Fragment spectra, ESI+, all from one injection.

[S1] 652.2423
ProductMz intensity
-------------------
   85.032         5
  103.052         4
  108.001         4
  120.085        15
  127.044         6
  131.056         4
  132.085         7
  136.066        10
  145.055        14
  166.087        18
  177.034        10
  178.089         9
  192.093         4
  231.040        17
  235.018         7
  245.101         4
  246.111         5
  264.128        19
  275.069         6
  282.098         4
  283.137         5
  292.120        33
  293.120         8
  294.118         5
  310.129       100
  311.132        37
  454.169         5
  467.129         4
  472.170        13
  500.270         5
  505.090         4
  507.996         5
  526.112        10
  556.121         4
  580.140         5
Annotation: C27H42NO17+; most likely C27H41NO17 as [M+H]+. No structure assigned. This scan alone may not settle the call. (p = 0.93). tR 1.2 min.

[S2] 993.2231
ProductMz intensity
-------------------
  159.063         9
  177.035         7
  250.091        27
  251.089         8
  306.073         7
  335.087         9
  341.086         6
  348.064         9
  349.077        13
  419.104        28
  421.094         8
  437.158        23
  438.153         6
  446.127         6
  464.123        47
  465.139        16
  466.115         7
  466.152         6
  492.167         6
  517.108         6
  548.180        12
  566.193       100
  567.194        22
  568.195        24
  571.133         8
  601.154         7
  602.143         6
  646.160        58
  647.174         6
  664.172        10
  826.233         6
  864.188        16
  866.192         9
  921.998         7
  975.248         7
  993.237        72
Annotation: Tentative composition C36H43N12O18P2+. Another ion of the same compound would help confirm this. (p = 0.66). tR 2.5 min.

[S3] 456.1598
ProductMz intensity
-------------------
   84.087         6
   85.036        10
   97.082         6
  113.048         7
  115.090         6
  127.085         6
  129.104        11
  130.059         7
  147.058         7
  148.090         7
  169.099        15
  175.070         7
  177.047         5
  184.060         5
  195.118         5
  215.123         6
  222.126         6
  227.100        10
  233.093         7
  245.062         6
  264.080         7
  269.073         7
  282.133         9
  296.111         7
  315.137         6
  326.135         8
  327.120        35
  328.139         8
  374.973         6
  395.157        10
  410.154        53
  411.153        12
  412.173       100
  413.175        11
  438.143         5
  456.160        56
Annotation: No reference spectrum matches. No formula scored well. Mass differences fit CO2 to 412.173, C5H7NO3 to 327.120. tR 2.7 min.

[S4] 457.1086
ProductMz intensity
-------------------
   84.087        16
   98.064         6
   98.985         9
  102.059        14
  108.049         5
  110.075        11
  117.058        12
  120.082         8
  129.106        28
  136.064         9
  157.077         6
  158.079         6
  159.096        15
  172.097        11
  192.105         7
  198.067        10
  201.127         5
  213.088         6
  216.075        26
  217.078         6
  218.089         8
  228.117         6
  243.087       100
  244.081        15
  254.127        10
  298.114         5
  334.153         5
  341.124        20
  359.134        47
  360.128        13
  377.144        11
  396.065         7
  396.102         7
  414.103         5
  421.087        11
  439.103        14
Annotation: Fragment formulas: 439.103 C17H20N4O8P+, 359.134 C17H19N4O5+, 244.081 C10H14NO6+, 216.075 C4H15N3O5P+. Likely flavin mononucleotide, Cc1cc2nc3c(O)nc(=O)nc-3n(CC(O)C(O)C(O)COP(=O)(O)O)c2cc1C (C17H21N4O9P, [M+H]+). (p = 0.78). tR 3.0 min.
Candidates for C17H21N4O9P [M+H]+, with the chance of each: flavin mononucleotide, Cc1cc2nc3c(O)nc(=O)nc-3n(CC(O)C(O)C(O)COP(=O)(O)O)c2cc1C, p=78%; Cc1cc2nc3c(=O)[nH]c(=O)nc-3n(CC(O)C(O)C(CO)OP(=O)(O)O)c2cc1C, p=8%; Cc1cc2nc3c(=O)[nH]c(=O)nc-3n(CC(O)C(OP(=O)(O)O)C(O)CO)c2cc1C, p=5%; Cc1ccc2c(nc3c(=O)[nH]c(=O)nc-3n2CC(O)C(O)C(O)COP(=O)(O)O)c1C, p=3%; other, p=6%

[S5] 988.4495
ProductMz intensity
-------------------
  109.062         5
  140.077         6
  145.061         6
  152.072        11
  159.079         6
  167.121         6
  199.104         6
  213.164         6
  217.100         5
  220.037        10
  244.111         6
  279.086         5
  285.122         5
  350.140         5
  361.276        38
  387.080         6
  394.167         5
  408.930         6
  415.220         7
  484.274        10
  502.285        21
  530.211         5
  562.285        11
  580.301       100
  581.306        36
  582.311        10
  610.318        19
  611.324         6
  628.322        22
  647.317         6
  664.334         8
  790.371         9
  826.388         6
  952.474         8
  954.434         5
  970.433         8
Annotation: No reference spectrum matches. No formula scored well. By mass alone: 152.072 C8H10NO2+, 145.061 C5H9N2O3+. tR 5.9 min.

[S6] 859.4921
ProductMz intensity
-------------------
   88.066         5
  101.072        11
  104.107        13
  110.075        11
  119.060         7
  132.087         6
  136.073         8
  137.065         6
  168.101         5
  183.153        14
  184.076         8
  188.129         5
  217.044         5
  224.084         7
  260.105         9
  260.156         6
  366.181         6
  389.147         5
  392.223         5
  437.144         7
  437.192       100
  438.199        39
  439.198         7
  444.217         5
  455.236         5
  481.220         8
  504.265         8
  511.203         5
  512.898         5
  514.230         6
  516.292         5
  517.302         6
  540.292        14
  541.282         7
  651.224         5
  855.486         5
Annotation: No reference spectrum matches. No formula scored well. By mass alone: 119.060 C7H7N2+, 104.107 C5H14NO+. tR 6.1 min.

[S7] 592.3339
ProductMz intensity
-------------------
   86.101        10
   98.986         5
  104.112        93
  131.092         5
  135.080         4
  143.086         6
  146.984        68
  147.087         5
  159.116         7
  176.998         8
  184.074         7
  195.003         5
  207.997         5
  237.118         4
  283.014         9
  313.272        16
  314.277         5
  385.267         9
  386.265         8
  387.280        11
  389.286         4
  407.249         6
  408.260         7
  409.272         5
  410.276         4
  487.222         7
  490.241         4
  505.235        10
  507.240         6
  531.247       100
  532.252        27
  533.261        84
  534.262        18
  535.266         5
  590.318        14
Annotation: Main product ions: 505.235 C25H39NaO7P+, 389.286 C28H37O+, 195.003 C3H9NaO6P+, 146.984 C4H4O4P+, 143.086 C11H11+. Tentative composition C30H52NNaO7P+. tR 6.5 min.

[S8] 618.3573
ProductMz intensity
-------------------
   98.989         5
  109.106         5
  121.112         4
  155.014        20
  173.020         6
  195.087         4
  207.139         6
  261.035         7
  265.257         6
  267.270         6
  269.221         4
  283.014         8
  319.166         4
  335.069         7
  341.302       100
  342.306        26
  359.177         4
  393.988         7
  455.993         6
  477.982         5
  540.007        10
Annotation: Tentative composition C27H57NO12P+. tR 7.5 min.

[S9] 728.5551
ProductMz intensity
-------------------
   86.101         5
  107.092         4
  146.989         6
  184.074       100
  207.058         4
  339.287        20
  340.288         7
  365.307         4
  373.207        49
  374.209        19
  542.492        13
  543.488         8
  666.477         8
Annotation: Fragments: 365.307 C23H41O3+, 184.074 C5H15NO4P+. Tentative composition C41H79NO7P+. (p = 0.66). tR 8.3 min.

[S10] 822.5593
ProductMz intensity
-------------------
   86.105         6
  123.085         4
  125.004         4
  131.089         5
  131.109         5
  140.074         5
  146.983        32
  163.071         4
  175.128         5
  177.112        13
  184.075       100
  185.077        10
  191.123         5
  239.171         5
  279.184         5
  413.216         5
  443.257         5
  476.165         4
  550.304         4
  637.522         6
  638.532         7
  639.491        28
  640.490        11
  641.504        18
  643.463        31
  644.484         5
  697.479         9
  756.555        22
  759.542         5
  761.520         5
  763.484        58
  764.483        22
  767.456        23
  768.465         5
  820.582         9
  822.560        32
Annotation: Fragment formulas: 756.555 C42H79NO8P+, 697.479 C39H70O8P+, 639.491 C41H68O3P+, 184.075 C5H15NO4P+. C46H81NO9P+; most likely C46H80NO9P as [M+H]+. No structure assigned. (p = 0.78). tR 8.9 min.

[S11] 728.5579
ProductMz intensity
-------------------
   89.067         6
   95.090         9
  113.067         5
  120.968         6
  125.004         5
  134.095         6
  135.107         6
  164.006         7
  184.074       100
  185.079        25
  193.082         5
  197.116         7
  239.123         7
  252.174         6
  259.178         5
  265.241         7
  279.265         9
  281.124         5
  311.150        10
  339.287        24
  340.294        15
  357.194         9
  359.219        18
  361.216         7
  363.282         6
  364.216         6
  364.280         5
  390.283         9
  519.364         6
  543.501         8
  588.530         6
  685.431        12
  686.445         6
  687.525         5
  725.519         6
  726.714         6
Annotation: Tentative composition C41H79NO7P+. This scan alone may not settle the call. (p = 0.75). tR 9.9 min.

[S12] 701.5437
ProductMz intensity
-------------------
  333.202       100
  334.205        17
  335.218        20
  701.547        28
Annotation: Tentative composition C40H78O7P+. Another ion of the same compound would help confirm this. Much of the strong signal is not assigned to this ion. tR 10.4 min.

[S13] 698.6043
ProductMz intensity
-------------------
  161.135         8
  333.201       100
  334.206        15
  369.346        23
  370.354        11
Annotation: Tentative composition C45H80NO4+. Another ion of the same compound would help confirm this. Much of the strong signal is not assigned to this ion. tR 10.8 min.

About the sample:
Sample origin: Mus musculus
Acquired on: maXis 4G
Treatment: taurocholic acid gavage
Material: liver
Extract: methanol-water (7:3)
Title: Bile acids gavage experiment
